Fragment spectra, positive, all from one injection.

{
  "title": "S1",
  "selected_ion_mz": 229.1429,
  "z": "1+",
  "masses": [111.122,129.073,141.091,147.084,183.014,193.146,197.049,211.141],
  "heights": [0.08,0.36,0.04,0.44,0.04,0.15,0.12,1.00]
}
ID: Tentative composition C12H21O4+. This scan alone may not settle the call. Much of the strong signal is not assigned to this ion. RT 548 s.

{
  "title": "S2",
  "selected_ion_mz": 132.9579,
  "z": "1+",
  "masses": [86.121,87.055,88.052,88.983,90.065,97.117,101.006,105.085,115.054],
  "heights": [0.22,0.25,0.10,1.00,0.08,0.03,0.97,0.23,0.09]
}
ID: Reads as inorganic or metal-containing ion. This scan alone may not settle the call. (p = 0.70). RT 548 s.

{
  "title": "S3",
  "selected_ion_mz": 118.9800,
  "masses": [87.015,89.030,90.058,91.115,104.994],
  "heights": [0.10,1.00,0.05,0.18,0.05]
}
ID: Reads as inorganic or metal-containing ion. This scan alone may not settle the call. (p = 0.78). RT 548 s.

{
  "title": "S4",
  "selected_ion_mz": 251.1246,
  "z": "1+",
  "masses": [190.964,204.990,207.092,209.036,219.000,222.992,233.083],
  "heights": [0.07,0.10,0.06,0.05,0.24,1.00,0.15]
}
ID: Ion formula C12H20NaO4+; adduct and structure open. Another ion of the same compound would help confirm this. Much of the strong signal is not assigned to this ion. RT 549 s.

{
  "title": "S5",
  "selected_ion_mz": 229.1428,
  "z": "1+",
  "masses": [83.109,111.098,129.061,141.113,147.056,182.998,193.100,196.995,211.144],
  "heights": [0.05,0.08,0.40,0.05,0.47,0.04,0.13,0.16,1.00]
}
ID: Tentative composition C12H21O4+. This scan alone may not settle the call. Much of the strong signal is not assigned to this ion. RT 549 s.

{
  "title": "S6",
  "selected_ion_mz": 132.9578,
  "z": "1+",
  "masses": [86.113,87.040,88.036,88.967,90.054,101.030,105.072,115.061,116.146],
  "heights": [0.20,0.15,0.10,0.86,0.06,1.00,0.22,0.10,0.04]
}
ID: Reads as inorganic or metal-containing ion. This scan alone may not settle the call. (p = 0.70). RT 549 s.

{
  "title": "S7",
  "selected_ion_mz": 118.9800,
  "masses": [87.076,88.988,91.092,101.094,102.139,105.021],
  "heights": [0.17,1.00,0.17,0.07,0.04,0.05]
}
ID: Reads as inorganic or metal-containing ion. This scan alone may not settle the call. (p = 0.78). RT 549 s.

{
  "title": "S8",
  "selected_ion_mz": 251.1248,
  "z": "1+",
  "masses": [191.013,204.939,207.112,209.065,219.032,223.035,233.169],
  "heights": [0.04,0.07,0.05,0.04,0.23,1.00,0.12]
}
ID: Tentative composition C12H20NaO4+. Another ion of the same compound would help confirm this. Much of the strong signal is not assigned to this ion. RT 550 s.

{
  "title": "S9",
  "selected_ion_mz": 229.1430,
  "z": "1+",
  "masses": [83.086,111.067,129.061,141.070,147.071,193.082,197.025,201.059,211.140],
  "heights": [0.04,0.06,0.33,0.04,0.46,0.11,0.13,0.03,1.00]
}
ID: Tentative composition C12H21O4+. This scan alone may not settle the call. Much of the strong signal is not assigned to this ion. RT 550 s.

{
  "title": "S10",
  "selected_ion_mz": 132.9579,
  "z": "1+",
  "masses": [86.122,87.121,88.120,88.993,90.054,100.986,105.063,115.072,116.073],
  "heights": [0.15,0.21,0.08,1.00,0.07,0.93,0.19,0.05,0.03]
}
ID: Reads as inorganic or metal-containing ion. This scan alone may not settle the call. (p = 0.71). RT 550 s.

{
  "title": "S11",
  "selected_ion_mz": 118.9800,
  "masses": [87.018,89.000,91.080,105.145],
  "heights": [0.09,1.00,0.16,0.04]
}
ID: Reads as inorganic or metal-containing ion. This scan alone may not settle the call. (p = 0.78). RT 550 s.

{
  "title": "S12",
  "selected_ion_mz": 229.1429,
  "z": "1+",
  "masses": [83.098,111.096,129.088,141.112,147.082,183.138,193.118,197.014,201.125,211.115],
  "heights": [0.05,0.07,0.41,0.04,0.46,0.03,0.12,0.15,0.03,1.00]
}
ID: Tentative composition C12H21O4+. This scan alone may not settle the call. Much of the strong signal is not assigned to this ion. RT 551 s.

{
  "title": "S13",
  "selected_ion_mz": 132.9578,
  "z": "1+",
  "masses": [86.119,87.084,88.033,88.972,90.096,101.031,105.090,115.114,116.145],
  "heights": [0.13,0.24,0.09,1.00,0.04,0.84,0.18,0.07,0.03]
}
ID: Reads as inorganic or metal-containing ion. This scan alone may not settle the call. (p = 0.72). RT 551 s.

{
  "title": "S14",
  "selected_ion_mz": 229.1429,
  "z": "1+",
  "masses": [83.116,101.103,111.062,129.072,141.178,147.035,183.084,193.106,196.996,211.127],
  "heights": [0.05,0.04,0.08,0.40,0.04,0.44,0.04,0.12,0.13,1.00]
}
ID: Tentative composition C12H21O4+. This scan alone may not settle the call. Much of the strong signal is not assigned to this ion. RT 552 s.

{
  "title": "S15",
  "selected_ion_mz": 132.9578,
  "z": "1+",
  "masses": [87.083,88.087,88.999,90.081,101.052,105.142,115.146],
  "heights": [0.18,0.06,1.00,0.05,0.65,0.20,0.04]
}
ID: Reads as inorganic or metal-containing ion. This scan alone may not settle the call. (p = 0.69). RT 552 s.

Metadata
Source: Homo sapiens
MS platform: LTQ Orbitrap Velos (Thermo Scientific)
Material: maternal plasma
Study: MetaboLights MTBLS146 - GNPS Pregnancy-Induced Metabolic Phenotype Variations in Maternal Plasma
Keywords: Homo sapiens
MassIVE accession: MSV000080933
